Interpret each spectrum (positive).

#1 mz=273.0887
strong (>30%): 215.0469 [C9H12O4P+ (loss of C3H6O)] 187.0156 [C7H8O4P+ (loss of C5H10O)] 175.0157 [C6H8O4P+ (loss of C6H10O)]
medium (5-30%): 273.0884 [precursor] 212.2011 205.0262 [C7H10O5P+ (loss of C5H8)] 117.0700 [C9H9+ (loss of C3H9O5P)] 99.0805 [C6H11O+ (loss of C6H7O4P)]
weak (<5%): 223.0372 197.1178 197.0363 135.0806 115.0543 111.0440 107.0492 99.0441 98.9843 [H4O4P+ (loss of C12H14O)] 95.0493 81.0702
Tentative composition C12H18O5P+. This scan alone may not settle the call. (p = 0.76). Observed at 7.2 min.

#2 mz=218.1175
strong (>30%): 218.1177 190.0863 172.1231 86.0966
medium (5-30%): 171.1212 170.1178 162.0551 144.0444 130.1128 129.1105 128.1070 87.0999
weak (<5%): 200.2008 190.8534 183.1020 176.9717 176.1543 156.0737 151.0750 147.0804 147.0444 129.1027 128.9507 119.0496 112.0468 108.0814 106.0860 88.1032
Tentative composition C13H16NO2+. Observed at 7.1 min.

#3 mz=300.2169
strong (>30%): 283.1540 265.1439 237.1486 [C14H21O3+ (loss of C2H9NO)] 219.1383 [C14H19O2+ (loss of C2H11NO2)] 123.0804 [C8H11O+ (loss of C8H19NO3)] 121.1012 [C9H13+ (loss of C7H17NO4)] 111.0441 [C6H7O2+ (loss of C10H23NO2)] 99.0442 [C5H7O2+]
medium (5-30%): 255.1589 [C14H23O4+ (loss of C2H7N)] 247.1327 223.1331 [C13H19O3+ (loss of C3H11NO)] 201.1277 [C14H17O+ (loss of C2H13NO3)] 179.1073 177.1275 161.0963 [C11H13O+ (loss of C5H17NO3)] 159.1167 [C12H15+ (loss of C4H15NO4)] 149.0965 [C10H13O+ (loss of C6H17NO3)] 149.0598 [C9H9O2+ (loss of C7H21NO2)] 137.0958 [C9H13O+ (loss of C7H17NO3)] 133.1011 [C10H13+ (loss of C6H17NO4)] 124.0838 119.0857 [C9H11+ (loss of C7H19NO4)] 109.1015 [C8H13+ (loss of C8H17NO4)] 109.0649 [C7H9O+ (loss of C9H21NO3)] 107.0857 [C8H11+ (loss of C8H19NO4)] 95.0859 [C7H11+] 83.0493 [C5H7O+] 81.0701 [C6H9+]
C16H30NO4+; most likely C16H26O4 as [M+NH4]+. No structure assigned. (p = 0.85). Observed at 7.1 min.

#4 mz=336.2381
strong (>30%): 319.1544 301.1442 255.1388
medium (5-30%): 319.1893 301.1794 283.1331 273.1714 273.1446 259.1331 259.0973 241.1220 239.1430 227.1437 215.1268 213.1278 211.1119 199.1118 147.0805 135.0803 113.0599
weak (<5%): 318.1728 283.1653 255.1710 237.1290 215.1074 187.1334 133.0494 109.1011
Tentative composition C16H34NO6+. This scan alone may not settle the call. Much of the strong signal is not assigned to this ion. Observed at 7.1 min.

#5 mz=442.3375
strong (>30%): 175.1331 [C9H19O3+] 117.0911 [C6H13O2+]
medium (5-30%): 425.3113 [C21H45O8+ (loss of NH3)] 251.1851 [C12H27O5+ (loss of C9H21NO3)] 233.1746 [C12H25O4+] 115.0755 [C6H11O2+]
weak (<5%): 407.2083 407.1687 389.1953 379.1745 367.2690 365.1604 361.2015 361.1635 347.1500 343.1914 343.1547 325.1786 309.2274 291.2165 149.0964 119.0856 109.1014 101.0963 99.0806 [C6H11O+] 99.0442 97.0649 95.0856
[M+NH4]+ of C21H44O8, probably PPG (7), CC(O)COC(C)COC(C)COC(C)COC(C)COC(C)COC(C)CO. (p = 0.74). Observed at 7.1 min.
Possible structures for C21H44O8 [M+NH4]+ (probability): PPG (7), CC(O)COC(C)COC(C)COC(C)COC(C)COC(C)COC(C)CO (74%); CC(O)COCC(C)OCC(C)OCC(C)OCC(C)OCC(C)OCC(C)O (4%); other (22%)

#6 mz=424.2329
strong (>30%): 199.1328 [C11H19O3+] 103.0754 [C5H11O2+]
medium (5-30%): 424.2392 407.2115 407.1625 389.2033 389.1532 371.1851 [C22H27O5+ (loss of 2 H2O + NH3)] 371.1495 361.2032 361.1643 [C20H25O6+ (loss of C2H9NO)] 347.1860 [C20H27O5+ (loss of C2H7NO2)] 343.1887 343.1583 325.1810 [C21H25O3+ (loss of CH9NO4)] 315.1939 315.1595 [C19H23O4+ (loss of C3H11NO3)] 311.1638 [C20H23O3+ (loss of C2H11NO4)] 307.1705 [C21H23O2+ (loss of CH11NO5)] 285.1479 275.1857 [C14H27O5+ (loss of C8H7NO2)] 255.1388 228.1602 [C12H22NO3+ (loss of C10H12O4)] 187.1123 [C13H15O+] 157.1014 [C12H13+] 133.0493 [C5H9O4+] 119.0856 [C9H11+] 109.1011 [C8H13+]
C22H34NO7+; most likely C22H30O7 as [M+NH4]+. No structure assigned. (p = 0.83). Observed at 7.0 min.

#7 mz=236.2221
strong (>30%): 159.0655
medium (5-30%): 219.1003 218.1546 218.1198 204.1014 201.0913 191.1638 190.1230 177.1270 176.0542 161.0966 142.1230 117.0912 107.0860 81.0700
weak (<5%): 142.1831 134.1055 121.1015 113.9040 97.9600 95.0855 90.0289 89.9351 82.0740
Unassigned. Observed at 6.9 min.

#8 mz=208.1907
strong (>30%): 191.1642 [C10H23O3+ (loss of NH3)] 115.1118 [C7H15O+ (loss of C3H11NO2)]
medium (5-30%): 173.1537 [C10H21O2+ (loss of H2O + NH3)] 143.9969 125.9863 117.0911 117.0547 102.9703 97.1013 [C7H13+ (loss of C3H13NO3)] 84.9599
weak (<5%): 167.0134 162.0073 149.0596 136.0756 135.0652 135.0442 120.9808 103.0392 101.0961 99.0442
C10H26NO3+; most likely C10H22O3 as [M+NH4]+. No structure assigned. (p = 0.76). Observed at 7.0 min.
Possible structures for C10H22O3 [M+NH4]+ (probability): 1-(1-butoxypropan-2-yloxy)propan-2-ol, CCCCOCC(C)OCC(C)O (16%); other (84%)

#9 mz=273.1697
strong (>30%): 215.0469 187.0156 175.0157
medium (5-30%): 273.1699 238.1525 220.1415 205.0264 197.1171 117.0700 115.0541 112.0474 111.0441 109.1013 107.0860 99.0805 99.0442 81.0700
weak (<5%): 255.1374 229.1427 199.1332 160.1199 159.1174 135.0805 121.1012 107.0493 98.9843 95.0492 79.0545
Tentative composition C14H25O5+. Another ion of the same compound would help confirm this. Much of the strong signal is not assigned to this ion. Observed at 7.1 min.

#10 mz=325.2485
strong (>30%): 325.2512 [precursor] 308.1571 291.1957 290.2115 [C18H28NO2+ (loss of H2O + NH3)] 273.1848 272.2011 [C18H26NO+ (loss of 2 H2O + NH3)] 255.1746
medium (5-30%): 307.1537 262.1532 245.1896 [C17H25O+ (loss of CH8N2O2)] 237.1636 227.1801 [C17H23+ (loss of CH10N2O3)] 189.1272 175.1120 [C12H15O+ (loss of C6H18N2O2)] 171.1167 [C13H15+ (loss of C5H18N2O3)] 161.1326 [C12H17+ (loss of C6H16N2O3)] 161.0968 [C11H13O+ (loss of C7H20N2O2)] 159.1171 [C12H15+ (loss of C6H18N2O3)] 147.1168 [C11H15+ (loss of C7H18N2O3)] 145.1013 [C11H13+ (loss of C7H20N2O3)] 135.1170 [C10H15+ (loss of C8H18N2O3)] 133.1012 [C10H13+ (loss of C8H20N2O3)] 131.0853 [C10H11+ (loss of C8H22N2O3)] 121.1011 [C9H13+] 119.0857 [C9H11+] 95.0855 [C7H11+] 93.0700 [C7H9+] 81.0701 [C6H9+]
Tentative composition C18H33N2O3+. Another ion of the same compound would help confirm this. (p = 0.63). Observed at 7.0 min.

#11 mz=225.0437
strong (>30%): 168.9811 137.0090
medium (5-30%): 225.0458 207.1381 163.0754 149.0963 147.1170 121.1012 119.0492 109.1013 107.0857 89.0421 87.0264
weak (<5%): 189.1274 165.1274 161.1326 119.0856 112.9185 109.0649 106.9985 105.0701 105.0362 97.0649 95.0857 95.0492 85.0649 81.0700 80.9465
Precursor loses C4H8 to 168.9811. Observed at 6.9 min.

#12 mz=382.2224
strong (>30%): 382.2250 [precursor] 365.1967 [C20H29O6+ (loss of NH3)] 365.1590 347.1855 [C20H27O5+ (loss of H2O + NH3)] 347.1483 329.1750 [C20H25O4+ (loss of 2 H2O + NH3)] 329.1384 319.1542 [C18H23O5+ (loss of C2H9NO)] 301.1800 [C19H25O3+ (loss of CH7NO3)] 301.1432 [C18H21O4+ (loss of C2H11NO2)]
medium (5-30%): 337.1651 [C18H25O6+ (loss of C2H7N)] 319.1910 [C19H27O4+ (loss of CH5NO2)] 311.1645 [C20H23O3+ (loss of H9NO3)] 305.1392 [C17H21O5+ (loss of C3H11NO)] 303.1603 [C18H23O4+ (loss of C2H9NO2)] 287.1641 [C18H23O3+ (loss of C2H9NO3)] 283.1692 [C19H23O2+ (loss of CH9NO4)] 283.1339 [C18H19O3+ (loss of C2H13NO3)] 273.1483 [C17H21O3+ (loss of C3H11NO3)] 259.1341 257.1531 [C17H21O2+ (loss of C3H11NO4)] 255.1382 [C17H19O2+ (loss of C3H13NO4)] 243.1377 241.1211 217.1226 [C14H17O2+ (loss of C6H15NO4)] 121.1011 [C9H13+] 107.0856 [C8H11+] 93.0701 [C7H9+]
C20H32NO6+; most likely C20H28O6 as [M+NH4]+. No structure assigned. (p = 0.95). Observed at 6.9 min.

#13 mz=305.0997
strong (>30%): 305.1003 [precursor]
weak (<5%): 287.1650 287.1300 273.1240 269.1536 259.1699 245.1539 241.1586 227.1438 201.1276 189.0911 [C12H13O2+ (loss of C2H5NaO4)] 185.1322 177.0915 [C11H13O2+ (loss of C3H5NaO4)] 173.1327 171.1171 161.0964 [C11H13O+ (loss of C3H5NaO5)] 159.1171 [C12H15+ (loss of C2H3NaO6)] 145.1013 [C11H13+ (loss of C3H5NaO6)] 123.0807 [C8H11O+ (loss of C6H7NaO5)] 123.0424 [C5H8NaO2+ (loss of C9H10O4)] 121.1016 [C9H13+ (loss of C5H5NaO6)] 119.0859 [C9H11+ (loss of C5H7NaO6)] 107.0854 [C8H11+ (loss of C6H7NaO6)] 105.0699 [C8H9+] 99.0441 [C5H7O2+] 95.0856 [C7H11+] 83.0494 [C5H7O+] 81.0704 [C6H9+]
C14H18NaO6+; most likely C14H18O6 as [M+Na]+. No structure assigned. Another ion of the same compound would help confirm this. (p = 0.85). Observed at 6.9 min.

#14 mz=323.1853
strong (>30%): 323.1849 [precursor] 305.1748 [C18H25O4+ (loss of H2O)] 209.0811 [C11H13O4+ (loss of C7H14O)]
medium (5-30%): 305.1391 287.1644 [C18H23O3+ (loss of 2 H2O)] 287.1279 265.1447 259.1692 [C17H23O2+ (loss of CH2O2 + H2O)] 259.1336 [C16H19O3+ (loss of C2H8O2)] 249.1135 247.1334 [C15H19O3+ (loss of C3H8O2)] 245.1537 [C16H21O2+ (loss of C2H6O3)] 231.1381 [C15H19O2+ (loss of C3H8O3)] 207.1013 [C12H15O3+ (loss of C6H12O2)] 199.1118 189.1277 [C13H17O+ (loss of C5H10O4)] 187.1120 [C13H15O+ (loss of C5H12O4)] 175.1115 [C12H15O+ (loss of C6H12O4)] 171.1169 [C13H15+ (loss of C5H12O5)] 163.1118 [C11H15O+ (loss of C7H12O4)] 159.1167 [C12H15+ (loss of C6H12O5)] 133.1016 [C10H13+ (loss of C8H14O5)] 125.0595 [C7H9O2+ (loss of C11H18O3)] 121.0650 [C8H9O+] 119.0855 [C9H11+] 107.0855 [C8H11+] 93.0698 [C7H9+] 81.0700 [C6H9+]
C18H27O5+; most likely C18H26O5 as [M+H]+. No structure assigned. (p = 0.86). Observed at 7.2 min.

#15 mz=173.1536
strong (>30%): 117.0911 [C6H13O2+ (loss of C4H8)] 100.1122
medium (5-30%): 173.1536 [precursor] 149.9403 145.1013 145.0647 131.0856 128.1436 115.1116 [C7H15O+ (loss of C3H6O)] 100.0758 95.0853 [C7H11+ (loss of C3H10O2)] 86.0966
weak (<5%): 158.1098 135.1013 131.9301 117.0699 113.0591 111.0441 109.1012 105.0698 105.0339 99.0805 97.1013 [C7H13+ (loss of C3H8O2)] 97.0051 87.1001 81.0701 77.0600 75.0444
C10H21O2+; most likely C10H20O2 as [M+H]+. No structure assigned. (p = 0.88). Observed at 7.0 min.

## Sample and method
Source given for the study: environmental samples
Instrument: Q Exactive
Setting: coral reef
Material: reef water dissolved organic matter
Data set: Moorea2021 Diel PearlJam Recharge
Keywords: Coral reefs, DOM
